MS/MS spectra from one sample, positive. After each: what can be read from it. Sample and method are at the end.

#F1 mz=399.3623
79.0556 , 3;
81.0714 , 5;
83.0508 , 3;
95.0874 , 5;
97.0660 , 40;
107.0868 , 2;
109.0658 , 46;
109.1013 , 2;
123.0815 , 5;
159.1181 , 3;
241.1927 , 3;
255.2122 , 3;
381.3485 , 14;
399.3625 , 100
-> Tentatively campest-4-en-3-one, CC(C)C(C)CCC(C)C1CCC2C3CCC4=CC(=O)CCC4(C)C3CCC12C (C28H46O, [M+H]+). Class: Steroids and steroid derivatives. (p = 0.69). tR 638 s.
Assigned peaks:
  97.0660 = C6H9O+
  107.0868 = C8H11+
  109.0658 = C7H9O+
  109.1013 = C8H13+
  123.0815 = C8H11O+
  159.1181 = C12H15+
  255.2122 = C19H27+
  399.3625 = precursor
Possible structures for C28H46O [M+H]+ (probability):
  campest-4-en-3-one, CC(C)C(C)CCC(C)C1CCC2C3CCC4=CC(=O)CCC4(C)C3CCC12C (0.69)
  CCC(C)CCCC(C)C1CCC2C3CCC4=CC(=O)CCC4(C)C3CCC12C (0.03)
  not listed (0.28)

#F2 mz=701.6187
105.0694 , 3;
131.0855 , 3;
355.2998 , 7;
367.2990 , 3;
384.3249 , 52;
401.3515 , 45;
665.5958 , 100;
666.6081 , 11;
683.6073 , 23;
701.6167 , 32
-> Tentatively CCCCCCC(O)CCCCCCCCCCC(=O)NCc1cccc(CNC(=O)CCCCCCCCCCC(O)CCCCCC)c1 or a related isomer (C44H80N2O4, [M+H]+). Class: Fatty Acyls. (p = 0.55). tR 638 s.
Assigned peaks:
  355.2998 = C25H39O+
  384.3249 = C26H42NO+
  401.3515 = C26H45N2O+
  665.5958 = C44H77N2O2+ loss of 2 H2O
  666.6081 = C44H78N2O2+•
  683.6073 = C44H79N2O3+ loss of H2O
  701.6167 = precursor
Possible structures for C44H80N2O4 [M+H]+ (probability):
  CCCCCCC(O)CCCCCCCCCCC(=O)NCc1cccc(CNC(=O)CCCCCCCCCCC(O)CCCCCC)c1 (0.55)
  CCCCCCC(O)CCCCCCCCCCC(=O)NCc1ccc(CNC(=O)CCCCCCCCCCC(O)CCCCCC)cc1 (0.05)
  not listed (0.40)

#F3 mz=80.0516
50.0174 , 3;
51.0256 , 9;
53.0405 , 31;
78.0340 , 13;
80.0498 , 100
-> The ion is C5H6N+. tR 640 s.

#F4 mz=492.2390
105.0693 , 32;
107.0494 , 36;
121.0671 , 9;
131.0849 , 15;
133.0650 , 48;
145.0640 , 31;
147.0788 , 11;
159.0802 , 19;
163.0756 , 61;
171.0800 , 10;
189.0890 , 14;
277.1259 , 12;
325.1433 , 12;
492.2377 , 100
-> Likely formula C29H30O6 ([M+NH4]+, ion C29H34NO6+). (p = 0.95). tR 640 s.
Assigned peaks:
  105.0693 = C8H9+
  107.0494 = C7H7O+
  131.0849 = C10H11+
  133.0650 = C9H9O+
  145.0640 = C10H9O+
  159.0802 = C11H11O+
  163.0756 = C10H11O2+
  171.0800 = C12H11O+
  325.1433 = C20H21O4+
  492.2377 = precursor
Possible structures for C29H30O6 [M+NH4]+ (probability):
  c1ccc(OCC2CO2)c(Cc2cccc(Cc3ccccc3OCC3CO3)c2OCC2CO2)c1 (0.09)
  CC(c1ccc(OCC2CO2)cc1)(c1ccc(OCC2CO2)cc1)c1ccc(OCC2CO2)cc1 (0.06)
  c1cc(OCC2CO2)ccc1Cc1ccc(Cc2ccc(OCC3CO3)cc2)c(OCC2CO2)c1 (0.04)
  not listed (0.81)

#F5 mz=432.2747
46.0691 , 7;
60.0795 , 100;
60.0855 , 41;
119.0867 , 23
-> The ion is C25H38NO5+. Another ion of the same compound would help confirm this. tR 641 s.

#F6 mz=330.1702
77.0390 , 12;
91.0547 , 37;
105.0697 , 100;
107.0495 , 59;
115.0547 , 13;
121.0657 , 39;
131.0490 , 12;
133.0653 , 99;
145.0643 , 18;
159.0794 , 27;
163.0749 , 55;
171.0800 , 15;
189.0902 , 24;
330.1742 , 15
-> Tentatively c1cc(OCC2CO2)ccc1Cc1ccc(OCC2CO2)cc1 or a related isomer (C19H20O4, [M+NH4]+). Class: Benzene and substituted derivatives. (p = 0.56). tR 641 s.
Assigned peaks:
  77.0390 = C6H5+
  91.0547 = C7H7+
  105.0697 = C8H9+
  107.0495 = C7H7O+
  115.0547 = C9H7+
  121.0657 = C8H9O+
  131.0490 = C9H7O+
  133.0653 = C9H9O+
  145.0643 = C10H9O+
  159.0794 = C11H11O+
  163.0749 = C10H11O2+
  171.0800 = C12H11O+
  189.0902 = C12H13O2+
  330.1742 = precursor
Possible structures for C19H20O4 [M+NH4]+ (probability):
  c1cc(OCC2CO2)ccc1Cc1ccc(OCC2CO2)cc1 (0.30)
  c1ccc(OCC2CO2)c(Cc2ccccc2OCC2CO2)c1 (0.12)
  c1ccc(OCC2CO2)c(Cc2ccc(OCC3CO3)cc2)c1 (0.07)
  not listed (0.51)

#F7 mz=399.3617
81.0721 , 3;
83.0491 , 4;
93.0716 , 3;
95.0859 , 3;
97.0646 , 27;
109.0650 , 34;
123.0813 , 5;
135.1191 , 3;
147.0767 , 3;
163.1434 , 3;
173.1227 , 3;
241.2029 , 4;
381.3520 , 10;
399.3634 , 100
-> Tentatively campest-4-en-3-one, CC(C)C(C)CCC(C)C1CCC2C3CCC4=CC(=O)CCC4(C)C3CCC12C (C28H46O, [M+H]+). Class: Steroids and steroid derivatives. (p = 0.67). tR 641 s.
Assigned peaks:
  83.0491 = C5H7O+
  95.0859 = C7H11+
  97.0646 = C6H9O+
  109.0650 = C7H9O+
  123.0813 = C8H11O+
  381.3520 = C28H45+ loss of H2O
  399.3634 = precursor
Possible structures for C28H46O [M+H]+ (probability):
  campest-4-en-3-one, CC(C)C(C)CCC(C)C1CCC2C3CCC4=CC(=O)CCC4(C)C3CCC12C (0.67)
  CCC(C)CCCC(C)C1CCC2C3CCC4=CC(=O)CCC4(C)C3CCC12C (0.03)
  not listed (0.30)

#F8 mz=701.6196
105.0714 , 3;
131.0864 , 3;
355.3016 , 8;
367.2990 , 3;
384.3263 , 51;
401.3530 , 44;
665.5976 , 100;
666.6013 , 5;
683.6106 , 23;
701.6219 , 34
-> Tentatively CCCCCCC(O)CCCCCCCCCCC(=O)NCc1cccc(CNC(=O)CCCCCCCCCCC(O)CCCCCC)c1 or a related isomer (C44H80N2O4, [M+H]+). Class: Fatty Acyls. (p = 0.55). tR 642 s.
Assigned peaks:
  355.3016 = C25H39O+
  384.3263 = C26H42NO+
  401.3530 = C26H45N2O+
  665.5976 = C44H77N2O2+ loss of 2 H2O
  683.6106 = C44H79N2O3+ loss of H2O
  701.6219 = precursor
Possible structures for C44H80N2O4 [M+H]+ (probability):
  CCCCCCC(O)CCCCCCCCCCC(=O)NCc1cccc(CNC(=O)CCCCCCCCCCC(O)CCCCCC)c1 (0.55)
  CCCCCCC(O)CCCCCCCCCCC(=O)NCc1ccc(CNC(=O)CCCCCCCCCCC(O)CCCCCC)cc1 (0.05)
  not listed (0.40)

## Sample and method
Acquired on: TripleTOF 5600
Method: positive mode, TripleTOF 5600
Run type: pooled QC
Title: Nitrogen deposition soil samples
Tags: untargeted soil metabolomics
MassIVE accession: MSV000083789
